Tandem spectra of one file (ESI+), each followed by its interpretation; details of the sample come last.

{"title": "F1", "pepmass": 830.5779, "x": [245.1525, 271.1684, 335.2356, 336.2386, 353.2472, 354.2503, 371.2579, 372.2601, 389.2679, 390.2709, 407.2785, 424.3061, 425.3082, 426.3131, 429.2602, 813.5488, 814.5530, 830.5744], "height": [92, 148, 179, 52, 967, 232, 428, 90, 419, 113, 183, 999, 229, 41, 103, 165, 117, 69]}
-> Tentatively 3-alpha-7-beta-12-keto, CC(CCC(=O)O)C1CCC2C3C(O)CC4CC(O)CCC4(C)C3CC(=O)C12C (C24H38O5, [2M+NH4]+). This ion alone may not settle the call. Retention time: 360 s.
Fragment ions: 245.1525 = C16H21O2+; 271.1684 = C18H23O2+; 335.2356 = C24H31O+; 353.2472 = C24H33O2+; 371.2579 = C24H35O3+; 389.2679 = C24H37O4+; 407.2785 = C24H39O5+; 424.3061 = C24H42NO5+; 429.2602 = C26H37O5+; 813.5488 = C48H77O10+; 814.5530 = C48H78O10+•; 830.5744 = C48H80NO10+ precursor

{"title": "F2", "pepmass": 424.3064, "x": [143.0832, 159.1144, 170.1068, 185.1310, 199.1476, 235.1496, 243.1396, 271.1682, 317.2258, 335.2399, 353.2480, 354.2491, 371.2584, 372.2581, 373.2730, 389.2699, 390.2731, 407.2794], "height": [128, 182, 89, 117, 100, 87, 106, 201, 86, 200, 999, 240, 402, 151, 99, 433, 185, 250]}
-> Best ion formula, uncertain: C24H42NO5+. This scan alone may not settle the call. Retention time: 368 s.
Fragment ions: 185.1310 = C14H17+; 199.1476 = C15H19+; 353.2480 = C24H33O2+; 371.2584 = C24H35O3+; 407.2794 = C24H39O5+

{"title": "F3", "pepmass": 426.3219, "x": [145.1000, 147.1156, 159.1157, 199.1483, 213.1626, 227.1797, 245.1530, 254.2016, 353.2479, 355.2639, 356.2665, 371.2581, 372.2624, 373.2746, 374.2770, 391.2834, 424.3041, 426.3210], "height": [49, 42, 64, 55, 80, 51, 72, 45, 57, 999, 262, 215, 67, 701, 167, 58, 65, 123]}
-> Ion formula C24H44NO5+; adduct and structure open. This scan alone may not settle the call. Retention time: 381 s.

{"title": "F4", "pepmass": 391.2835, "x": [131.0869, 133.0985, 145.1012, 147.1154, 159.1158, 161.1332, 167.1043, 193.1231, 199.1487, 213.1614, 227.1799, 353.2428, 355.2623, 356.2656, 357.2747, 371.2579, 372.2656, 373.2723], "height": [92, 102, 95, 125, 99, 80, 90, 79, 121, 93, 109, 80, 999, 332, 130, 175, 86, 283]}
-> Likely cholic acid, CC(CCC(=O)O)C1CCC2C3C(O)CC4CC(O)CCC4(C)C3CC(O)C12C or a close isomer (C24H40O5, [M+H-H2O]+). Class: Steroids and steroid derivatives. Retention time: 382 s.
Structure candidates, most likely first: 0.17 cholic acid, CC(CCC(=O)O)C1CCC2C3C(O)CC4CC(O)CCC4(C)C3CC(O)C12C as [M+H-H2O]+; 0.04 CC(CCC(=O)O)C1CCC2C3CCC4CC(O)CCC4(C)C34OC4CC12C as [M+H]+; 0.04 3beta-Hydroxy-11-oxo-5beta-cholan-24-oic Acid, CC(CCC(=O)O)C1CCC2C3CCC4CC(O)CCC4(C)C3C(=O)CC12C as [M+H]+; 0.04 CC(CCC(=O)O)C1CCC2C3C(O)CC4CC(O)CCC4(C)C3C(O)CC12C as [M+H-H2O]+; 0.04 3alpha,12alpha,15alpha-Trihydroxy-5beta-cholan-24-oic Acid, CC(CCC(=O)O)C1CC(O)C2C3CCC4CC(O)CCC4(C)C3CC(O)C12C as [M+H-H2O]+; 0.67 not listed
Fragment ions: 145.1012 = C11H13+; 147.1154 = C11H15+; 159.1158 = C12H15+; 213.1614 = C16H21+; 355.2623 = C24H35O2+; 373.2723 = C24H37O3+

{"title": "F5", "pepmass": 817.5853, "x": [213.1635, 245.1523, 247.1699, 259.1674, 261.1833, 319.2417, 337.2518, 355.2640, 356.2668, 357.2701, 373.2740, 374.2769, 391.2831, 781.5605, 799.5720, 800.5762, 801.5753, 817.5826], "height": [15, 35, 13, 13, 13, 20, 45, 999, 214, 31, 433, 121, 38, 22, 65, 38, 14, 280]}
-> Ion formula C48H81O10+; adduct and structure open. Retention time: 383 s.

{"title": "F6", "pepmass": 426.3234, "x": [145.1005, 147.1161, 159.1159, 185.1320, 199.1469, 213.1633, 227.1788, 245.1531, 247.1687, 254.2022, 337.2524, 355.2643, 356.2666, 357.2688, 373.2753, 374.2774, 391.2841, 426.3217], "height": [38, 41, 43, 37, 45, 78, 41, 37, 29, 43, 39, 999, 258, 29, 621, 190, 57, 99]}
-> Ion formula C24H44NO5+; adduct and structure open. Retention time: 383 s.

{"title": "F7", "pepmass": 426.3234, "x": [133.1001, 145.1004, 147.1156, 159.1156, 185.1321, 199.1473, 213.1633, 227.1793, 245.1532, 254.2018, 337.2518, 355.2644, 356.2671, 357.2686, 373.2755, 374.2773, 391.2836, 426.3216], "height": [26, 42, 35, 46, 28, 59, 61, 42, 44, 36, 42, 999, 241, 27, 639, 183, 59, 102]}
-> Ion formula C24H44NO5+; adduct and structure open. Retention time: 384 s.

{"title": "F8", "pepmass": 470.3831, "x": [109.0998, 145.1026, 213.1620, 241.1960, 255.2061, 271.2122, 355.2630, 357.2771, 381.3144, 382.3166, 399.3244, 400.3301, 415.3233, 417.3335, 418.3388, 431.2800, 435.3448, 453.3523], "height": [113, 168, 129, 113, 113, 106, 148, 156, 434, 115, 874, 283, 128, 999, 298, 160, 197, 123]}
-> Best ion formula, uncertain: C27H52NO5+. Retention time: 388 s.
Structure candidates for C27H48O5 [M+NH4]+, most likely first: 0.16 Latimerol, CC(CCCC(CO)CO)C1CCC2C3C(O)CC4CC(O)CCC4(C)C3CC(O)C12C; 0.84 not listed
Fragment ions: 109.0998 = C8H13+; 213.1620 = C16H21+; 357.2771 = C24H37O2+; 381.3144 = C27H41O+; 399.3244 = C27H43O2+; 417.3335 = C27H45O3+; 435.3448 = C27H47O4+; 453.3523 = C27H49O5+

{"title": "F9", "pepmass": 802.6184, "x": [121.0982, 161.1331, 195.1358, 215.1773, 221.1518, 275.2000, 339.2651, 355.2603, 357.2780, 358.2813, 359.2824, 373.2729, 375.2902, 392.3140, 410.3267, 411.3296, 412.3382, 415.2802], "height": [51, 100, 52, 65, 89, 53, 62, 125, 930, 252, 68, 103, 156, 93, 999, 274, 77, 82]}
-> Best ion formula, uncertain: C48H84NO8+. This ion alone may not settle the call. Retention time: 396 s.
Fragment ions: 195.1358 = C12H19O2+; 215.1773 = C16H23+; 221.1518 = C14H21O2+; 275.2000 = C18H27O2+; 339.2651 = C24H35O+; 355.2603 = C24H35O2+; 357.2780 = C24H37O2+; 373.2729 = C24H37O3+; 375.2902 = C27H37N+•; 392.3140 = C24H42NO3+; 410.3267 = C24H44NO4+; 412.3382 = C24H46NO4+; 415.2802 = C26H39O4+

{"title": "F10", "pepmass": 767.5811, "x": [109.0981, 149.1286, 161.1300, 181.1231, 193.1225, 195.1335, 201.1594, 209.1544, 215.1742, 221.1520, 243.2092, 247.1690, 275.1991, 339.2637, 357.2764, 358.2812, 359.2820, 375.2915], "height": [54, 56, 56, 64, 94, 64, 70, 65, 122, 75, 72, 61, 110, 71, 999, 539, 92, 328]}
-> Best ion formula, uncertain: C48H79O7+. This ion alone may not settle the call. Retention time: 396 s.
Fragment ions: 193.1225 = C12H17O2+; 221.1520 = C14H21O2+; 243.2092 = C18H27+; 247.1690 = C16H23O2+; 275.1991 = C18H27O2+; 357.2764 = C24H37O2+

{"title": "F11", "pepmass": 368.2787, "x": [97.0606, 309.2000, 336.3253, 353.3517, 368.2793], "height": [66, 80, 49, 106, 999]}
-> Best ion formula, uncertain: C21H38NO4+. This scan alone may not settle the call. Retention time: 411 s.

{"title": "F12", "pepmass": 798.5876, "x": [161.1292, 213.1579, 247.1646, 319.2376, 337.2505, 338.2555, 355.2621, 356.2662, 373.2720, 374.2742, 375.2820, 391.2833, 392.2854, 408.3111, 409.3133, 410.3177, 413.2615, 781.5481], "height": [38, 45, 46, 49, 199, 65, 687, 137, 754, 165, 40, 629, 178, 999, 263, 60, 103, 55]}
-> [2M+NH4]+ of C24H38O4; a weak lead is 3a,7k-chenodeoxy-cholic-acid, CC(CCC(=O)O)C1CCC2C3C(=O)CC4CC(O)CCC4(C)C3CCC12C or something close to it. This ion alone may not settle the call. Retention time: 412 s.
Fragment ions: 337.2505 = C24H33O+; 355.2621 = C24H35O2+; 373.2720 = C24H37O3+; 391.2833 = C24H39O4+; 408.3111 = C24H42NO4+

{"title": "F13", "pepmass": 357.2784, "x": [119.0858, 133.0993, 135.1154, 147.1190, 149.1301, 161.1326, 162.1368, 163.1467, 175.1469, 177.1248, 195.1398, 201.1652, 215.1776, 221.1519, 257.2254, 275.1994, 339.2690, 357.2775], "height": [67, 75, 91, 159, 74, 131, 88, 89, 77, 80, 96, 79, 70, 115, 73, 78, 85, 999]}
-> Ion formula C24H37O2+; adduct and structure open. Retention time: 434 s.

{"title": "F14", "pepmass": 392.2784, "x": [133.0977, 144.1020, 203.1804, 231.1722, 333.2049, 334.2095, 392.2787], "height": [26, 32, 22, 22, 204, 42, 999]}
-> Tentatively the lipid CAR 16:4 (C23H37NO4, [M+H]+). Retention time: 436 s.
Fragment ions: 144.1020 = C7H14NO2+; 231.1722 = C16H23O+; 333.2049 = C20H29O4+; 392.2787 = C23H38NO4+ precursor

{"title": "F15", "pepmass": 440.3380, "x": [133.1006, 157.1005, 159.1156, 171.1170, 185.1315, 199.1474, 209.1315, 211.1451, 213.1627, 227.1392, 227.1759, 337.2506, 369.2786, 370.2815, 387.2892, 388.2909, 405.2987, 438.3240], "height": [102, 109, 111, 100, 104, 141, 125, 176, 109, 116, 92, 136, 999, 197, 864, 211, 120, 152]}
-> Likely Cholic Acid, Methyl Ester, COC(=O)CCC(C)C1CCC2C3C(O)CC4CC(O)CCC4(C)C3CC(O)C12C or a close isomer (C25H42O5, [M+NH4]+). Class: Steroids and steroid derivatives. Retention time: 438 s.
Fragment ions: 133.1006 = C10H13+; 157.1005 = C12H13+; 159.1156 = C12H15+; 171.1170 = C13H15+; 185.1315 = C14H17+; 199.1474 = C15H19+; 209.1315 = C16H17+; 213.1627 = C16H21+; 337.2506 = C24H33O+; 369.2786 = C25H37O2+; 387.2892 = C25H39O3+; 405.2987 = C25H41O4+

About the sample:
Source: Homo sapiens
MS platform: maXis
Study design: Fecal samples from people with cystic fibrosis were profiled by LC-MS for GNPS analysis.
Sample: clinical group: cystic fibrosis; material: feces
Title: CF Fecal study
